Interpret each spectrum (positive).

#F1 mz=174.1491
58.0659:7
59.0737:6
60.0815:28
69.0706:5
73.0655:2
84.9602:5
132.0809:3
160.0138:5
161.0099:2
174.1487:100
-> C9H20NO2+; most likely C9H19NO2 as [M+H]+. No structure assigned. Confidence 0.70. RT = 260 s Energy setting: 40.
Annotated peaks: 58.0659 C3H8N+; 60.0815 C3H10N+; 69.0706 C5H9+; 73.0655 C4H9O+; 174.1487 C9H20NO2+ precursor

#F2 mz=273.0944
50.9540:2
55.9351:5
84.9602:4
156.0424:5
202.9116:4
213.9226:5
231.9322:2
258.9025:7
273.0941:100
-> Likely inorganic or metal-containing ion. Confidence 0.80. RT = 260 s Energy setting: 40.

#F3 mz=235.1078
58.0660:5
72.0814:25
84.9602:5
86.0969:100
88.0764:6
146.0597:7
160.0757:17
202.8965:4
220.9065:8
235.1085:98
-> C12H15N2O3+; most likely C12H14N2O3 as [M+H]+. No structure assigned. The spectrum may be mixed. RT = 260 s Energy setting: 40.

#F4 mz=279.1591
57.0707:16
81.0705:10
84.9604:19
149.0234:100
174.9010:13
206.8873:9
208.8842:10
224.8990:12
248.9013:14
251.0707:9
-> [M+H]+ of C16H22O4; a weak lead is Dibutyl phthalate, CCCCOC(=O)c1ccccc1C(=O)OCCCC or something close to it. Likely class: Benzene and substituted derivatives. Confidence 0.58. The spectrum may be mixed. RT = 260 s Energy setting: 40.
Annotated peaks: 57.0707 C4H9+; 81.0705 C6H9+; 149.0234 C8H5O3+
Structure candidates for C16H22O4 [M+H]+, most likely first: Dibutyl phthalate, CCCCOC(=O)c1ccccc1C(=O)OCCCC, p=58%; Diisobutyl phthalate, CC(C)COC(=O)c1ccccc1C(=O)OCC(C)C, p=10%; Butyl isobutyl phthalate, CCCCOC(=O)c1ccccc1C(=O)OCC(C)C, p=6%; other, p=26%

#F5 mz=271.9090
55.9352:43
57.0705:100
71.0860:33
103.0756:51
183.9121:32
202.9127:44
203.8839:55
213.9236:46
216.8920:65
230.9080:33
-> Likely inorganic or metal-containing ion. Confidence 0.80. The spectrum may be mixed. RT = 260 s Energy setting: 40.

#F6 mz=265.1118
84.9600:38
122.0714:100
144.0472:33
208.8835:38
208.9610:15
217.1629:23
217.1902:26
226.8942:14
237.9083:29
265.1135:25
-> Ion formula probably C12H17N4OS+. The spectrum may be mixed. RT = 260 s Energy setting: 40.

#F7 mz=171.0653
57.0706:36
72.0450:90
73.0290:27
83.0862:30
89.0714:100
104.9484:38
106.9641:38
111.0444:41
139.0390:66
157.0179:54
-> Ion formula probably C8H11O4+. This spectrum alone may not be enough to confirm it. The spectrum may be mixed. RT = 260 s Energy setting: 40.

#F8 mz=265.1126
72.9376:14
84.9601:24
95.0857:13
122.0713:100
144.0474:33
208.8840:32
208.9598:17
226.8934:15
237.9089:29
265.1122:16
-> Ion formula probably C12H17N4OS+. The spectrum may be mixed. RT = 260 s Energy setting: 40.

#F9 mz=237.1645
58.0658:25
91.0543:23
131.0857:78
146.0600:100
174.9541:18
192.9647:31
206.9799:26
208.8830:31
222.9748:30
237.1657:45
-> Fragments with one fitting formula: 131.0857 C10H11+, 91.0543 C7H7+, 58.0658 C3H8N+. No formula scored well. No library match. The spectrum may be mixed. RT = 260 s Energy setting: 40.

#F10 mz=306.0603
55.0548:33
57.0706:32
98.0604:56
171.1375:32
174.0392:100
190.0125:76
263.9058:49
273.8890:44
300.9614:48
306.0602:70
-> Ion formula probably C10H13KN5O4+. This ion alone may not settle the call. The spectrum may be mixed. RT = 260 s Energy setting: 40.

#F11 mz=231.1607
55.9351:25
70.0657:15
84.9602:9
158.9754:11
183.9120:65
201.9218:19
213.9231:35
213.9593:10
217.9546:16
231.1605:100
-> Fragments with one fitting formula: 70.0657 C4H8N+. No formula scored well. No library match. The spectrum may be mixed. RT = 260 s Energy setting: 40.

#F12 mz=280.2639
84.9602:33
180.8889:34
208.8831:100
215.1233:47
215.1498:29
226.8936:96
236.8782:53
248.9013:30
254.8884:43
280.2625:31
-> No formula scored well. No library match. The spectrum may be mixed. RT = 261 s Energy setting: 40.

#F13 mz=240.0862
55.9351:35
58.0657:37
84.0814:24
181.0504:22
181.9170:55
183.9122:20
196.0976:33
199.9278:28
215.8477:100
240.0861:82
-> Ion formula probably C11H14NO5+. This scan alone may not settle the call. Much of the strong signal is not assigned to this ion. The spectrum may be mixed. RT = 261 s Energy setting: 40.

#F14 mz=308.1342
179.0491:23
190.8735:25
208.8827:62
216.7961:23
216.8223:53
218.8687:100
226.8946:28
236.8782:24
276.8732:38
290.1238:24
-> Ion formula C12H22NO8+; adduct and structure open. This scan alone may not settle the call. Much of the strong signal is not assigned to this ion. RT = 261 s Energy setting: 40.

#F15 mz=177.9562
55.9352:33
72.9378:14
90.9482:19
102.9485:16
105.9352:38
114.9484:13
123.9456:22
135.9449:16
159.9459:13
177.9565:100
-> Likely inorganic or metal-containing ion. Confidence 0.80. RT = 261 s Energy setting: 40.

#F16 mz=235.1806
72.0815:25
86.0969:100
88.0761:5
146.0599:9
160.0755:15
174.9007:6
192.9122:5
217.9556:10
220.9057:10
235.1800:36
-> C14H23N2O+; most likely C14H22N2O as [M+H]+. No structure assigned. Likely class: Carboxylic acids and derivatives. Confidence 0.89. The spectrum may be mixed. RT = 261 s Energy setting: 40.
Annotated peaks: 72.0815 C4H10N+; 86.0969 C5H12N+; 88.0761 C4H10NO+; 235.1800 C14H23N2O+ precursor

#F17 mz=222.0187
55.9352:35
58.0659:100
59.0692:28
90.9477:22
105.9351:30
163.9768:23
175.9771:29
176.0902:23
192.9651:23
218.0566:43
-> Likely inorganic or metal-containing ion. Confidence 0.80. The spectrum may be mixed. RT = 261 s Energy setting: 40.

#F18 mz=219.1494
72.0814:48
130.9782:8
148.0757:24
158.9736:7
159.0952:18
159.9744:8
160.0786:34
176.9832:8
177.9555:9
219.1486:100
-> Ion formula probably C13H19N2O+. The spectrum may be mixed. RT = 261 s Energy setting: 40.

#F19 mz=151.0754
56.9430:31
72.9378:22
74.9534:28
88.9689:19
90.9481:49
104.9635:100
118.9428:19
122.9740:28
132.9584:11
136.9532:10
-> Likely inorganic or metal-containing ion. Confidence 0.80. The spectrum may be mixed. RT = 262 s Energy setting: 40.

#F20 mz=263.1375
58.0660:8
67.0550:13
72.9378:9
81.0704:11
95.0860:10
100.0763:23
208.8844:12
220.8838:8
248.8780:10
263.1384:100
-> Fragments with one fitting formula: 100.0763 C5H10NO+, 95.0860 C7H11+, 81.0704 C6H9+, 67.0550 C5H7+. No formula scored well. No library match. The spectrum may be mixed. RT = 262 s Energy setting: 40.

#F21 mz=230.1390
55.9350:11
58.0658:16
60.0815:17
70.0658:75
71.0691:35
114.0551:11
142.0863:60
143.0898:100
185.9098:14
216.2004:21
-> Ion formula probably C11H20NO4+. May be an in-source fragment. The spectrum may be mixed. RT = 262 s Energy setting: 40.

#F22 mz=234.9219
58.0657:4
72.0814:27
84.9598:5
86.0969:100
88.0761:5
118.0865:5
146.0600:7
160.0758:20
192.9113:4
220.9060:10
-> No formula scored well. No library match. The spectrum may be mixed. RT = 262 s Energy setting: 40.

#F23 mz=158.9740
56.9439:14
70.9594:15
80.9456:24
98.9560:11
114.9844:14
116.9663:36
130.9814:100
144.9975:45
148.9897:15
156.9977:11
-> Likely inorganic or metal-containing ion. Confidence 0.80. The spectrum may be mixed. RT = 262 s Energy setting: 40.

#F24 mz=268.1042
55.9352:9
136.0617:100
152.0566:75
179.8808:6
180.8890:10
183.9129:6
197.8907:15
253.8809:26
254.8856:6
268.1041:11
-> [M+H]+ of C10H13N5O4; a weak lead is Adenosine, Nc1ncnc2c1ncn2C1OC(CO)C(O)C1O or something close to it. Likely class: Purine nucleosides. Confidence 0.59. RT = 262 s Energy setting: 40.
Annotated peaks: 136.0617 C5H6N5+; 152.0566 C5H6N5O+; 268.1041 C10H14N5O4+ precursor
Structure candidates for C10H13N5O4 [M+H]+, most likely first: Adenosine, Nc1ncnc2c1ncn2C1OC(CO)C(O)C1O, p=36%; 2-(6-aminopurin-9-yl)oxane-3,4,5-triol, Nc1ncnc2c1ncn2C1OCC(O)C(O)C1O, p=3%; other, p=61%

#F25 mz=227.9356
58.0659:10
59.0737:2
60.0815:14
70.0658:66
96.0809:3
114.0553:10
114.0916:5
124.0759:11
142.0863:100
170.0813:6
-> No formula scored well. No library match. RT = 262 s Energy setting: 40.

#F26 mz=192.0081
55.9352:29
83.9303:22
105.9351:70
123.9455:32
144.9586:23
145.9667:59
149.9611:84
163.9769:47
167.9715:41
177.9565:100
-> Likely inorganic or metal-containing ion. Confidence 0.80. RT = 263 s Energy setting: 40.

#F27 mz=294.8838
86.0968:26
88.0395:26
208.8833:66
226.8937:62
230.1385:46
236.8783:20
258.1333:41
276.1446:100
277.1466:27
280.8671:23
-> Likely iron adduct ion: Fe2C4H7O8+. Confidence 0.70. The spectrum may be mixed. RT = 263 s Energy setting: 40.

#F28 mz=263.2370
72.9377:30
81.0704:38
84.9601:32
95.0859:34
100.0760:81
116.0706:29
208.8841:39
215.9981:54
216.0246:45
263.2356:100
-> Fragments with one fitting formula: 95.0859 C7H11+, 81.0704 C6H9+. No formula scored well. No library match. The spectrum may be mixed. RT = 263 s Energy setting: 40.

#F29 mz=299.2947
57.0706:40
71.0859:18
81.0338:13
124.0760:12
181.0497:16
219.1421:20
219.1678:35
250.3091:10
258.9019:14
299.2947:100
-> Ion formula C19H39O2+; adduct and structure open. RT = 263 s Energy setting: 40.

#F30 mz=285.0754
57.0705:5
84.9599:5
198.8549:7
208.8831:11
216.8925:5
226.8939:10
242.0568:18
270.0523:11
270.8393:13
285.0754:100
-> Ion formula C16H13O5+; adduct and structure open. RT = 263 s Energy setting: 40.

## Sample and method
Organism: Triticum aestivum
MS platform: Thermo Q Exactive HF-X Orbitrap
Material: grain
Strain: Zhoumai 22
Extract: 80% methanol
Method: positive polarity, C18
This injection: cultivar: ZM22; sample source: wheat grains
Project: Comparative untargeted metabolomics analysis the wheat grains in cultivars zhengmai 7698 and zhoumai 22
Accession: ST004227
